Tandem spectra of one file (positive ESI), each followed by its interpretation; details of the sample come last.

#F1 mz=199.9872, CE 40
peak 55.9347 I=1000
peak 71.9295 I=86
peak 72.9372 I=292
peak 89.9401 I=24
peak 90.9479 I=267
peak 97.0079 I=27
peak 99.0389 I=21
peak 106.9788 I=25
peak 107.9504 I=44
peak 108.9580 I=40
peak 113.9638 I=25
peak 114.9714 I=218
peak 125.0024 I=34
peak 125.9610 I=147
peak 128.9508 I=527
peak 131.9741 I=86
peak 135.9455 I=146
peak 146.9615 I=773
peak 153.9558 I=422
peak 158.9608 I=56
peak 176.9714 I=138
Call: Reads as inorganic or metal-containing ion. RT 8.0 min.

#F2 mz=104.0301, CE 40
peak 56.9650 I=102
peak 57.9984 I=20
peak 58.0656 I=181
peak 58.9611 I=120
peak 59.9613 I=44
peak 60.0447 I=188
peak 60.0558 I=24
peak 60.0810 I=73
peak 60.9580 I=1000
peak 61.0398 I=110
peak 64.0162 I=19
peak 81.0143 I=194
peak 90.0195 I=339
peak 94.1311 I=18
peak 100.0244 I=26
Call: No formula scored well. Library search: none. RT 8.1 min.

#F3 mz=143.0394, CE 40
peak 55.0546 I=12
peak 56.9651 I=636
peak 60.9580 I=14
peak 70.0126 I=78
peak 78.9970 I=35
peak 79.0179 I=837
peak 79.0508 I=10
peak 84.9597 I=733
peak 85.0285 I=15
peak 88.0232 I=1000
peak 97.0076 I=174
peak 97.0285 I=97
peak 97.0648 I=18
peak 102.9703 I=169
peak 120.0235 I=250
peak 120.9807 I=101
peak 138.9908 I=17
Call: No formula scored well. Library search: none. RT 8.0 min.

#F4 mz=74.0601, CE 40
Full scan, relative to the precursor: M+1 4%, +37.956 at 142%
peak 56.0498 I=378 C3H6N+ loss of H2O
peak 57.0338 I=32 C3H5O+ loss of NH3
peak 57.0702 I=25
peak 58.0290 I=10
peak 74.0600 I=1000 C3H8NO+ precursor
Call: [M+H]+ of C3H7NO; best candidate, uncertain: Aminoacetone, CC(=O)CN. RT 7.9 min.
Structure candidates for C3H7NO [M+H]+, most likely first: Aminoacetone, CC(=O)CN (52%); other (48%)

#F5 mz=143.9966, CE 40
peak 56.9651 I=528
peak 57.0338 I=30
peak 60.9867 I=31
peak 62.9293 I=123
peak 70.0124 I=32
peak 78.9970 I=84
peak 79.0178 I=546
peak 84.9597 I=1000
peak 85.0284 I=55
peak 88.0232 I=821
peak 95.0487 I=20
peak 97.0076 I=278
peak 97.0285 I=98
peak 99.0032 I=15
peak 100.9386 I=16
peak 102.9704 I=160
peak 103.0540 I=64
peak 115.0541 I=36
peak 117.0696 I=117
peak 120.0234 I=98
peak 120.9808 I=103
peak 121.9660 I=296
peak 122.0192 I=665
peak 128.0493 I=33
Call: No formula scored well. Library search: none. The spectrum may be mixed. RT 8.1 min.

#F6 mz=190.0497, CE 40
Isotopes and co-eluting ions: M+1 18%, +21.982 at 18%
peak 57.9310 I=137
peak 116.9662 I=234
peak 139.9814 I=296
peak 162.0551 I=1000 C9H8NO2+ loss of CO
Call: Ion C10H8NO3+, likely [M+H]+ of C10H7NO3; structure open. RT 7.9 min.
Structure candidates for C10H7NO3 [M+H]+, most likely first: Kynurenic acid, O=C(O)c1cc(=O)c2ccccc2[nH]1 (28%); 8-hydroxy-2-quinolinecarboxylic acid, O=C(O)c1ccc2cccc(O)c2n1 (8%); other (64%)

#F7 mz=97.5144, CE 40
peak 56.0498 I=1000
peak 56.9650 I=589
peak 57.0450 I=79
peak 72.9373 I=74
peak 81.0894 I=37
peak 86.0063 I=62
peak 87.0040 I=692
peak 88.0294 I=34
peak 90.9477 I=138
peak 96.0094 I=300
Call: No formula scored well. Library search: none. The spectrum may be mixed. RT 8.0 min.

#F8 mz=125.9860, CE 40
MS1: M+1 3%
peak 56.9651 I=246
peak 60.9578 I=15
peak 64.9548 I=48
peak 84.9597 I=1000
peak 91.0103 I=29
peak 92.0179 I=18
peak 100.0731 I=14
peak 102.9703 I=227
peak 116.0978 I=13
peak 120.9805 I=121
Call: Probably not a sample metabolite as such: calcium adduct ion, CaC3H4NO2+. RT 8.0 min.

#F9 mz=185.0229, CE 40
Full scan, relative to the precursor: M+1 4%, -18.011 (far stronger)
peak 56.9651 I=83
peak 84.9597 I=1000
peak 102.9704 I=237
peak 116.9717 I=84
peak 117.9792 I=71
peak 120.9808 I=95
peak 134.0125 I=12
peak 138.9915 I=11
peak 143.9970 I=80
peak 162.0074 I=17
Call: Probably not a sample metabolite as such: calcium adduct ion, CaC5H9N2O3+. RT 8.0 min.

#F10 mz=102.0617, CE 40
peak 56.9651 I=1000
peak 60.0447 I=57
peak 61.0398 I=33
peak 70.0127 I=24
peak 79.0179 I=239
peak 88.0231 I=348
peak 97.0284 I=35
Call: No formula scored well. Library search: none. The spectrum may be mixed. RT 8.0 min.

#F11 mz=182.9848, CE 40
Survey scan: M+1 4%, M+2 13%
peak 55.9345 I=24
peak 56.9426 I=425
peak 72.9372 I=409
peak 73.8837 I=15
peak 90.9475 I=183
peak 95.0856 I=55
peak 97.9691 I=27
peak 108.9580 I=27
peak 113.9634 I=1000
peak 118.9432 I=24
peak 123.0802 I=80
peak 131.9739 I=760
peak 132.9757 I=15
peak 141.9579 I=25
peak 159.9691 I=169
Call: Reads as inorganic or metal-containing ion. This scan alone may not settle the call. RT 7.9 min.

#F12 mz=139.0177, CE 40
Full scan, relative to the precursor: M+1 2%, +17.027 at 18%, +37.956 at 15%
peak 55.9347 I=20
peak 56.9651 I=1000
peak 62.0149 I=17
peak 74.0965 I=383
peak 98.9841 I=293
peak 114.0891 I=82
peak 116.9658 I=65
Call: Reads as inorganic or metal-containing ion. RT 8.1 min.

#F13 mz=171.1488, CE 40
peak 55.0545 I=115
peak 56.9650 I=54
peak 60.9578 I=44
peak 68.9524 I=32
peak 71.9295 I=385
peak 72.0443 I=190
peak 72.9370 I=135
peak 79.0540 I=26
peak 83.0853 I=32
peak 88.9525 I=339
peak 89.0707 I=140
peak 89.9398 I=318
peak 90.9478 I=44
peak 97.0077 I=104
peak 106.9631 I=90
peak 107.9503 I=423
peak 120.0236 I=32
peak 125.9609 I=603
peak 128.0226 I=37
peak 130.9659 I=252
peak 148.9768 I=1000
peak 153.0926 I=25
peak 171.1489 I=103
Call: Best ion formula, uncertain: C9H19N2O+. Some main peaks are unassigned, so the spectrum may be mixed. The spectrum may be mixed. RT 8.0 min.

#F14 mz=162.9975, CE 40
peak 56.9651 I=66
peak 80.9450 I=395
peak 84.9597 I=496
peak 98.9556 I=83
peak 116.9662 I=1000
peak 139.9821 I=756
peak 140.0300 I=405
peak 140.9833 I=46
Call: Reads as inorganic or metal-containing ion. RT 8.0 min.

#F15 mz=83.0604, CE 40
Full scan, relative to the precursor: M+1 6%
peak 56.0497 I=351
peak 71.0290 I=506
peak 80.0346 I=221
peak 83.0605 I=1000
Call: Best ion formula, uncertain: C4H7N2+. RT 8.1 min.

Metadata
Species: Canis lupus familiaris
Mass spectrometer: Thermo Q Exactive Orbitrap
Material: serum
Sample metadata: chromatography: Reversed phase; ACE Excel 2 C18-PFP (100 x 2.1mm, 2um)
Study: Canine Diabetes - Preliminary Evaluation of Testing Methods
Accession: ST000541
